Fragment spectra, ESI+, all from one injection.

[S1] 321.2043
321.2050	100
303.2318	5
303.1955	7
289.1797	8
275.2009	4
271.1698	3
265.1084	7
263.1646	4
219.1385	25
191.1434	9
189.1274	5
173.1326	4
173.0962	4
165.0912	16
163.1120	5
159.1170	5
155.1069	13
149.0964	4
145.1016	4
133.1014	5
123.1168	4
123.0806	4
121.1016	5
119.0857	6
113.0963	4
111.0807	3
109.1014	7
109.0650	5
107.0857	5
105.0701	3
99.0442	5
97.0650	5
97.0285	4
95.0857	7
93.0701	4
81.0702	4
Likely formula C19H28O4 ([M+H]+, ion C19H29O4+). Elutes at 603 s.
Peaks:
m/z 321.2050 precursor
m/z 303.1955 C19H27O3+ loss of H2O
m/z 289.1797 C18H25O3+ loss of CH4O
m/z 275.2009 C18H27O2+ loss of CH2O2
m/z 271.1698 C18H23O2+ loss of CH6O2
m/z 263.1646 C16H23O3+ loss of C3H6O
m/z 219.1385 C14H19O2+ loss of C5H10O2
m/z 191.1434 C13H19O+ loss of C6H10O3
m/z 189.1274 C13H17O+ loss of C6H12O3
m/z 173.1326 C13H17+ loss of C6H12O4
m/z 173.0962 C12H13O+ loss of C7H16O3
m/z 165.0912 C10H13O2+ loss of C9H16O2
m/z 163.1120 C11H15O+ loss of C8H14O3
m/z 159.1170 C12H15+ loss of C7H14O4
m/z 155.1069 C9H15O2+ loss of C10H14O2
m/z 149.0964 C10H13O+ loss of C9H16O3
m/z 145.1016 C11H13+ loss of C8H16O4
m/z 133.1014 C10H13+ loss of C9H16O4
m/z 123.1168 C9H15+ loss of C10H14O4
m/z 123.0806 C8H11O+ loss of C11H18O3
m/z 121.1016 C9H13+
m/z 119.0857 C9H11+
m/z 113.0963 C7H13O+
m/z 111.0807 C7H11O+
m/z 109.1014 C8H13+
m/z 109.0650 C7H9O+
m/z 107.0857 C8H11+
m/z 105.0701 C8H9+
m/z 99.0442 C5H7O2+
m/z 97.0650 C6H9O+
m/z 97.0285 C5H5O2+
m/z 95.0857 C7H11+
m/z 93.0701 C7H9+
m/z 81.0702 C6H9+

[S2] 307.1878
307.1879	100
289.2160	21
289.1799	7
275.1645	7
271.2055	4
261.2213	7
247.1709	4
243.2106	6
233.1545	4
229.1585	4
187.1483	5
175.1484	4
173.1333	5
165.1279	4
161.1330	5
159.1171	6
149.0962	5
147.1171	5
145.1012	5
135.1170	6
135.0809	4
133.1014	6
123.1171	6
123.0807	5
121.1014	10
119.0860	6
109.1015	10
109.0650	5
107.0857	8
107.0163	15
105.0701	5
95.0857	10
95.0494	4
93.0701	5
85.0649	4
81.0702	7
Likely formula C16H28O4 ([M+Na]+, ion C16H28NaO4+). Elutes at 617 s.
Peaks:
m/z 307.1879 precursor
m/z 233.1545 C15H21O2+ loss of CH7NaO2
m/z 229.1585 C16H21O+ loss of H7NaO3
m/z 187.1483 C14H19+ loss of C2H9NaO4
m/z 175.1484 C13H19+ loss of C3H9NaO4
m/z 173.1333 C13H17+ loss of C3H11NaO4
m/z 165.1279 C11H17O+ loss of C5H11NaO3
m/z 161.1330 C12H17+ loss of C4H11NaO4
m/z 159.1171 C12H15+ loss of C4H13NaO4
m/z 149.0962 C10H13O+ loss of C6H15NaO3
m/z 147.1171 C11H15+ loss of C5H13NaO4
m/z 145.1012 C11H13+ loss of C5H15NaO4
m/z 135.1170 C10H15+ loss of C6H13NaO4
m/z 135.0809 C9H11O+ loss of C7H17NaO3
m/z 133.1014 C10H13+ loss of C6H15NaO4
m/z 123.1171 C9H15+ loss of C7H13NaO4
m/z 123.0807 C8H11O+ loss of C8H17NaO3
m/z 121.1014 C9H13+ loss of C7H15NaO4
m/z 119.0860 C9H11+ loss of C7H17NaO4
m/z 109.1015 C8H13+ loss of C8H15NaO4
m/z 109.0650 C7H9O+ loss of C9H19NaO3
m/z 107.0857 C8H11+
m/z 105.0701 C8H9+
m/z 95.0857 C7H11+
m/z 95.0494 C6H7O+
m/z 93.0701 C7H9+
m/z 85.0649 C5H9O+
m/z 81.0702 C6H9+

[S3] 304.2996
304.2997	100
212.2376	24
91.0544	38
[M]+ of C21H38N: Benzododecinium, CCCCCCCCCCCC[N+](C)(C)Cc1ccccc1, or an isomer much like it. Likely class: Benzene and substituted derivatives. Elutes at 598 s.
Candidates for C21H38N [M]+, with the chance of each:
Benzododecinium, CCCCCCCCCCCC[N+](C)(C)Cc1ccccc1: 0.97
none of these: 0.03
Peaks:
m/z 304.2997 precursor
m/z 212.2376 C14H30N+ loss of C7H8
m/z 91.0544 C7H7+

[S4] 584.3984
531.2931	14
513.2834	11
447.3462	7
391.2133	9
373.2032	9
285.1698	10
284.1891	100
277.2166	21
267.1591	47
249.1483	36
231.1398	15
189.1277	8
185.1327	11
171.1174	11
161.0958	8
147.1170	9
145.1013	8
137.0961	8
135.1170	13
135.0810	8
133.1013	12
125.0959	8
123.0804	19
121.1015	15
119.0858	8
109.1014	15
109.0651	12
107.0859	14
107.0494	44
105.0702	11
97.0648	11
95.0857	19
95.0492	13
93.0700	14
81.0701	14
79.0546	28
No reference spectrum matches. No confident formula. By mass alone: 171.1174 C13H15+, 147.1170 C11H15+, 145.1013 C11H13+, 137.0961 C9H13O+, 135.1170 C10H15+, 135.0810 C9H11O+, 133.1013 C10H13+, 123.0804 C8H11O+, 121.1015 C9H13+, 119.0858 C9H11+, 109.1014 C8H13+, 109.0651 C7H9O+, 107.0859 C8H11+, 107.0494 C7H7O+, 105.0702 C8H9+, 97.0648 C6H9O+, 95.0857 C7H11+, 95.0492 C6H7O+, 93.0700 C7H9+, 81.0701 C6H9+, 79.0546 C6H7+. Elutes at 595 s.

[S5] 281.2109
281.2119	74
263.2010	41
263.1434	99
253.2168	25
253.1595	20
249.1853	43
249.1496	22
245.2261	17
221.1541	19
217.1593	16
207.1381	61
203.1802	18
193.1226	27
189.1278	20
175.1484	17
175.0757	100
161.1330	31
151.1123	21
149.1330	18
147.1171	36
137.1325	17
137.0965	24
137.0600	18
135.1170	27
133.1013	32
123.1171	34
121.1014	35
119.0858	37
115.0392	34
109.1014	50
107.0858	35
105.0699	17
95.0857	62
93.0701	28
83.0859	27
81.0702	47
Ion formula probably C17H29O3+. Elutes at 618 s.
Peaks:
m/z 281.2119 precursor
m/z 263.2010 C17H27O2+ loss of H2O
m/z 253.2168 C16H29O2+ loss of CO
m/z 249.1853 C16H25O2+ loss of CH4O
m/z 221.1541 C14H21O2+ loss of C3H8O
m/z 217.1593 C15H21O+ loss of C2H8O2
m/z 207.1381 C13H19O2+ loss of C4H10O
m/z 203.1802 C15H23+ loss of C2H6O3
m/z 193.1226 C12H17O2+ loss of C5H12O
m/z 175.1484 C13H19+ loss of C4H10O3
m/z 161.1330 C12H17+ loss of C5H12O3
m/z 151.1123 C10H15O+ loss of C7H14O2
m/z 149.1330 C11H17+ loss of C6H12O3
m/z 147.1171 C11H15+ loss of C6H14O3
m/z 137.1325 C10H17+ loss of C7H12O3
m/z 137.0965 C9H13O+ loss of C8H16O2
m/z 137.0600 C8H9O2+ loss of C9H20O
m/z 135.1170 C10H15+ loss of C7H14O3
m/z 133.1013 C10H13+ loss of C7H16O3
m/z 123.1171 C9H15+ loss of C8H14O3
m/z 121.1014 C9H13+ loss of C8H16O3
m/z 119.0858 C9H11+ loss of C8H18O3
m/z 115.0392 C5H7O3+ loss of C12H22
m/z 109.1014 C8H13+ loss of C9H16O3
m/z 107.0858 C8H11+ loss of C9H18O3
m/z 105.0699 C8H9+ loss of C9H20O3
m/z 95.0857 C7H11+ loss of C10H18O3
m/z 93.0701 C7H9+ loss of C10H20O3
m/z 83.0859 C6H11+ loss of C11H18O3
m/z 81.0702 C6H9+

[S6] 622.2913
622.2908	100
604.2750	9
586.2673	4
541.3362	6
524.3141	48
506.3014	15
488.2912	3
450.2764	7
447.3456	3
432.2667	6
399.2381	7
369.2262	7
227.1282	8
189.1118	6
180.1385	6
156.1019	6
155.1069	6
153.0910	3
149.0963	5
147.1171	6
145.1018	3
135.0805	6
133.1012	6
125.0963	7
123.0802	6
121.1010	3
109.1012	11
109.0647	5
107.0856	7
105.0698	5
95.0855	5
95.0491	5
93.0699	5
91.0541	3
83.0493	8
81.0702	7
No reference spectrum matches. No confident formula. Losses from the precursor: H3PO4 to 524.3141. By mass alone: 156.1019 C8H14NO2+, 155.1069 C9H15O2+, 149.0963 C10H13O+, 147.1171 C11H15+, 145.1018 C11H13+, 135.0805 C9H11O+, 133.1012 C10H13+, 125.0963 C8H13O+, 121.1010 C9H13+, 109.1012 C8H13+, 107.0856 C8H11+, 105.0698 C8H9+, 95.0855 C7H11+, 95.0491 C6H7O+, 93.0699 C7H9+, 91.0541 C7H7+, 83.0493 C5H7O+, 81.0702 C6H9+. Elutes at 610 s.

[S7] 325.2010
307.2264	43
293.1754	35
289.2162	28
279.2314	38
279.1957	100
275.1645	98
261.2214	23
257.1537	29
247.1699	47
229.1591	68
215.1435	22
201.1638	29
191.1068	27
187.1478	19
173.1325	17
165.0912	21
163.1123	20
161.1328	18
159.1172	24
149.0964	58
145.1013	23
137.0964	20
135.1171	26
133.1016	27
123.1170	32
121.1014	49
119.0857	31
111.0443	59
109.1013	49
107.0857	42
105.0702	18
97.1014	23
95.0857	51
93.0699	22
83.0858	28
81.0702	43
Likely formula C18H28O5 ([M+H]+, ion C18H29O5+). Elutes at 601 s.
Peaks:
m/z 293.1754 C17H25O4+ loss of CH4O
m/z 279.1957 C17H27O3+ loss of CH2O2
m/z 275.1645 C17H23O3+ loss of CH6O2
m/z 257.1537 C17H21O2+ loss of CH8O3
m/z 247.1699 C16H23O2+ loss of C2H6O3
m/z 229.1591 C16H21O+ loss of C2H8O4
m/z 215.1435 C15H19O+ loss of C3H10O4
m/z 201.1638 C15H21+ loss of C3H8O5
m/z 191.1068 C12H15O2+ loss of C6H14O3
m/z 187.1478 C14H19+ loss of C4H10O5
m/z 173.1325 C13H17+ loss of C5H12O5
m/z 165.0912 C10H13O2+ loss of C8H16O3
m/z 163.1123 C11H15O+ loss of C7H14O4
m/z 161.1328 C12H17+ loss of C6H12O5
m/z 159.1172 C12H15+ loss of C6H14O5
m/z 149.0964 C10H13O+ loss of C8H16O4
m/z 145.1013 C11H13+ loss of C7H16O5
m/z 137.0964 C9H13O+ loss of C9H16O4
m/z 135.1171 C10H15+ loss of C8H14O5
m/z 133.1016 C10H13+ loss of C8H16O5
m/z 123.1170 C9H15+
m/z 121.1014 C9H13+
m/z 119.0857 C9H11+
m/z 111.0443 C6H7O2+
m/z 109.1013 C8H13+
m/z 107.0857 C8H11+
m/z 105.0702 C8H9+
m/z 97.1014 C7H13+
m/z 95.0857 C7H11+
m/z 93.0699 C7H9+
m/z 83.0858 C6H11+
m/z 81.0702 C6H9+

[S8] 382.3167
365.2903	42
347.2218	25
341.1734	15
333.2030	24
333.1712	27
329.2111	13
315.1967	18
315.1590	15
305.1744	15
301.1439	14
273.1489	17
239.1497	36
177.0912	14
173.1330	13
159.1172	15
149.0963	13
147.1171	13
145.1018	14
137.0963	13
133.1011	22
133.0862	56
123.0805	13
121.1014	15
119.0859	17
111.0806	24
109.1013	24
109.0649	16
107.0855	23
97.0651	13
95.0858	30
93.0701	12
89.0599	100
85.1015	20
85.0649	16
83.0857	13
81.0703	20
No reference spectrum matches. No confident formula. Losses from the precursor: NH3 to 365.2903. By mass alone: 173.1330 C13H17+, 159.1172 C12H15+, 149.0963 C10H13O+, 147.1171 C11H15+, 145.1018 C11H13+, 137.0963 C9H13O+, 133.1011 C10H13+, 133.0862 C6H13O3+, 123.0805 C8H11O+, 121.1014 C9H13+, 119.0859 C9H11+, 111.0806 C7H11O+, 109.1013 C8H13+, 109.0649 C7H9O+, 107.0855 C8H11+, 97.0651 C6H9O+, 95.0858 C7H11+, 93.0701 C7H9+, 89.0599 C4H9O2+, 85.1015 C6H13+, 85.0649 C5H9O+, 83.0857 C6H11+, 81.0703 C6H9+. Elutes at 602 s.

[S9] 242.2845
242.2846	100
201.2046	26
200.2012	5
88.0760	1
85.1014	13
The ion is C16H36N+. Elutes at 606 s.

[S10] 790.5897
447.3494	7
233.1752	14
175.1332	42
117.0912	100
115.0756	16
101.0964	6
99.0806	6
[M+NH4]+ of C39H80O14, probably CC(O)COC(C)COC(C)COC(C)COC(C)COC(C)COC(C)COC(C)COC(C)COC(C)COC(C)COC(C)COC(C)CO. Likely class: Organooxygen compounds. Elutes at 603 s.
Candidates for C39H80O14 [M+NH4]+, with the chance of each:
CC(O)COC(C)COC(C)COC(C)COC(C)COC(C)COC(C)COC(C)COC(C)COC(C)COC(C)COC(C)COC(C)CO: 0.76
none of these: 0.24
Peaks:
m/z 233.1752 C12H25O4+
m/z 175.1332 C9H19O3+
m/z 117.0912 C6H13O2+
m/z 115.0756 C6H11O2+
m/z 101.0964 C6H13O+
m/z 99.0806 C6H11O+

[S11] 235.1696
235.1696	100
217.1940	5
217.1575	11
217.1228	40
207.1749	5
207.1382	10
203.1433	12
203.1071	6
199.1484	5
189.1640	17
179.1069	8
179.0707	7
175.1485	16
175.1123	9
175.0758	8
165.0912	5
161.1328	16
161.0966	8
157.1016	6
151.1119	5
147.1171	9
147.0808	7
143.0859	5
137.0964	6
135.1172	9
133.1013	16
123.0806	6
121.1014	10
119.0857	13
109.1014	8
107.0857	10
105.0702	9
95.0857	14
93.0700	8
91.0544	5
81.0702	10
The ion is C15H23O2+. Elutes at 608 s.
Peaks:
m/z 235.1696 precursor
m/z 207.1749 C14H23O+ loss of CO
m/z 207.1382 C13H19O2+ loss of C2H4
m/z 203.1433 C14H19O+ loss of CH4O
m/z 199.1484 C15H19+ loss of 2 H2O
m/z 189.1640 C14H21+ loss of CH2O2
m/z 179.1069 C11H15O2+ loss of C4H8
m/z 175.1485 C13H19+ loss of C2H4O2
m/z 175.1123 C12H15O+ loss of C3H8O
m/z 165.0912 C10H13O2+ loss of C5H10
m/z 161.1328 C12H17+ loss of C3H6O2
m/z 161.0966 C11H13O+ loss of C4H10O
m/z 157.1016 C12H13+ loss of C3H10O2
m/z 151.1119 C10H15O+ loss of C5H8O
m/z 147.1171 C11H15+ loss of C4H8O2
m/z 147.0808 C10H11O+ loss of C5H12O
m/z 137.0964 C9H13O+ loss of C6H10O
m/z 135.1172 C10H15+ loss of C5H8O2
m/z 133.1013 C10H13+ loss of C5H10O2
m/z 123.0806 C8H11O+ loss of C7H12O
m/z 121.1014 C9H13+ loss of C6H10O2
m/z 119.0857 C9H11+ loss of C6H12O2
m/z 109.1014 C8H13+ loss of C7H10O2
m/z 107.0857 C8H11+ loss of C7H12O2
m/z 105.0702 C8H9+ loss of C7H14O2
m/z 95.0857 C7H11+ loss of C8H12O2
m/z 93.0700 C7H9+ loss of C8H14O2
m/z 91.0544 C7H7+ loss of C8H16O2
m/z 81.0702 C6H9+ loss of C9H14O2

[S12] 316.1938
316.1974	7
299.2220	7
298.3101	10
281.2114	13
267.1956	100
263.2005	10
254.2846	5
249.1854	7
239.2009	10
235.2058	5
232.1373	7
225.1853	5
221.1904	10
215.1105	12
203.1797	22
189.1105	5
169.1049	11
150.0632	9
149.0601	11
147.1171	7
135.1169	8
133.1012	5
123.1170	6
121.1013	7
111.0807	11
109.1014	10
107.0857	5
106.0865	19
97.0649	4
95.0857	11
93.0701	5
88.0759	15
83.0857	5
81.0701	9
Likely formula C16H29NO3S ([M+H]+, ion C16H30NO3S+). This scan alone may not settle the call. Elutes at 596 s.
Peaks:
m/z 316.1974 precursor
m/z 267.1956 C16H27O3+ loss of H3NS
m/z 249.1854 C16H25O2+ loss of H5NOS
m/z 239.2009 C15H27O2+ loss of CH3NOS
m/z 235.2058 C16H27O+ loss of H3NO2S
m/z 232.1373 C11H22NO2S+ loss of C5H8O
m/z 225.1853 C14H25O2+ loss of C2H5NOS
m/z 221.1904 C15H25O+ loss of CH5NO2S
m/z 215.1105 C11H19O2S+ loss of C5H11NO
m/z 203.1797 C15H23+ loss of CH7NO3S
m/z 169.1049 C10H17S+ loss of C6H13NO3
m/z 149.0601 C9H9O2+ loss of C7H21NOS
m/z 147.1171 C11H15+ loss of C5H15NO3S
m/z 135.1169 C10H15+ loss of C6H15NO3S
m/z 133.1012 C10H13+ loss of C6H17NO3S
m/z 123.1170 C9H15+ loss of C7H15NO3S
m/z 121.1013 C9H13+ loss of C7H17NO3S
m/z 111.0807 C7H11O+
m/z 109.1014 C8H13+
m/z 107.0857 C8H11+
m/z 106.0865 C4H12NO2+
m/z 97.0649 C6H9O+
m/z 95.0857 C7H11+
m/z 93.0701 C7H9+
m/z 88.0759 C4H10NO+
m/z 83.0857 C6H11+
m/z 81.0701 C6H9+

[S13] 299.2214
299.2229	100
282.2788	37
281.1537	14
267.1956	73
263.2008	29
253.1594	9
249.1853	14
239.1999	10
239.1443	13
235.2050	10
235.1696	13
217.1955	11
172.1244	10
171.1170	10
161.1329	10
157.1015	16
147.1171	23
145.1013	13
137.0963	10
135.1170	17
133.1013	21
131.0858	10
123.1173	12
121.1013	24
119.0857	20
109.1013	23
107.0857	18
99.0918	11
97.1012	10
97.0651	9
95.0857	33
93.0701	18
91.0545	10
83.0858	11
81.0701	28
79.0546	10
Likely formula C17H30O4 ([M+H]+, ion C17H31O4+). Elutes at 598 s.
Peaks:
m/z 299.2229 precursor
m/z 267.1956 C16H27O3+ loss of CH4O
m/z 263.2008 C17H27O2+ loss of 2 H2O
m/z 249.1853 C16H25O2+ loss of CH6O2
m/z 239.1999 C15H27O2+ loss of C2H4O2
m/z 235.2050 C16H27O+ loss of CH2O2 + H2O
m/z 235.1696 C15H23O2+ loss of C2H8O2
m/z 217.1955 C16H25+ loss of CH6O4
m/z 161.1329 C12H17+ loss of C5H14O4
m/z 157.1015 C12H13+ loss of C5H18O4
m/z 147.1171 C11H15+ loss of C6H16O4
m/z 145.1013 C11H13+ loss of C6H18O4
m/z 137.0963 C9H13O+ loss of C8H18O3
m/z 135.1170 C10H15+ loss of C7H16O4
m/z 133.1013 C10H13+ loss of C7H18O4
m/z 131.0858 C10H11+ loss of C7H20O4
m/z 123.1173 C9H15+ loss of C8H16O4
m/z 121.1013 C9H13+ loss of C8H18O4
m/z 119.0857 C9H11+ loss of C8H20O4
m/z 109.1013 C8H13+ loss of C9H18O4
m/z 107.0857 C8H11+ loss of C9H20O4
m/z 97.1012 C7H13+
m/z 97.0651 C6H9O+
m/z 95.0857 C7H11+
m/z 93.0701 C7H9+
m/z 91.0545 C7H7+
m/z 83.0858 C6H11+
m/z 81.0701 C6H9+
m/z 79.0546 C6H7+

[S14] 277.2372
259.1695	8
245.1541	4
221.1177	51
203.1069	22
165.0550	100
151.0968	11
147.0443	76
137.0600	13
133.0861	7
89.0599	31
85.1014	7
The ion is C15H33O4+. Some main peaks are unassigned, so the spectrum may be mixed. Elutes at 601 s.

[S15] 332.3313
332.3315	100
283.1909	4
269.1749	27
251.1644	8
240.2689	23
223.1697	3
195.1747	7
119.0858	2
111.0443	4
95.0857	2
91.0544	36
Likely Benzyl-dimethyl-tetradecylammonium, CCCCCCCCCCCCCC[N+](C)(C)Cc1ccccc1 or a close isomer (C23H42N, [M]+). Elutes at 618 s.
Candidates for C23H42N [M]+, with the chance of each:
Benzyl-dimethyl-tetradecylammonium, CCCCCCCCCCCCCC[N+](C)(C)Cc1ccccc1: 0.18
none of these: 0.82
Peaks:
m/z 332.3315 precursor
m/z 240.2689 C16H34N+ loss of C7H8
m/z 119.0858 C9H11+
m/z 95.0857 C7H11+
m/z 91.0544 C7H7+

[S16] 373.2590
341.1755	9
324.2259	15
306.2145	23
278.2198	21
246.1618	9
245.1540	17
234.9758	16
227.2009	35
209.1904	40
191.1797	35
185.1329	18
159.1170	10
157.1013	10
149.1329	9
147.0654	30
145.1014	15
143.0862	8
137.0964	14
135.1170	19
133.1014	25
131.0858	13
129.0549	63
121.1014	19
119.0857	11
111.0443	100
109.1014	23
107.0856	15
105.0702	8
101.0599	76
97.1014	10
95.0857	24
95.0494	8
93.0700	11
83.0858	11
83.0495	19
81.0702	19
Likely formula C20H36O6 ([M+H]+, ion C20H37O6+). Elutes at 607 s.
Peaks:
m/z 227.2009 C14H27O2+ loss of C6H10O4
m/z 209.1904 C14H25O+ loss of C6H12O5
m/z 191.1797 C14H23+ loss of C6H14O6
m/z 185.1329 C14H17+ loss of C6H20O6
m/z 159.1170 C12H15+
m/z 157.1013 C12H13+
m/z 149.1329 C11H17+
m/z 147.0654 C6H11O4+
m/z 145.1014 C11H13+
m/z 143.0862 C11H11+
m/z 137.0964 C9H13O+
m/z 135.1170 C10H15+
m/z 133.1014 C10H13+
m/z 131.0858 C10H11+
m/z 129.0549 C6H9O3+
m/z 121.1014 C9H13+
m/z 119.0857 C9H11+
m/z 111.0443 C6H7O2+
m/z 109.1014 C8H13+
m/z 107.0856 C8H11+
m/z 105.0702 C8H9+
m/z 101.0599 C5H9O2+
m/z 97.1014 C7H13+
m/z 95.0857 C7H11+
m/z 95.0494 C6H7O+
m/z 93.0700 C7H9+
m/z 83.0858 C6H11+
m/z 83.0495 C5H7O+
m/z 81.0702 C6H9+

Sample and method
Source given for the study: environmental samples
Mass spectrometer: Q-Exactive
Preparation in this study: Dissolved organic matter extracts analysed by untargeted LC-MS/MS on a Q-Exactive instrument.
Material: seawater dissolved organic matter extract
Method: Q-Exactive LC-MS/MS
Data set: DOM Scripps Pier - 02162016
Repository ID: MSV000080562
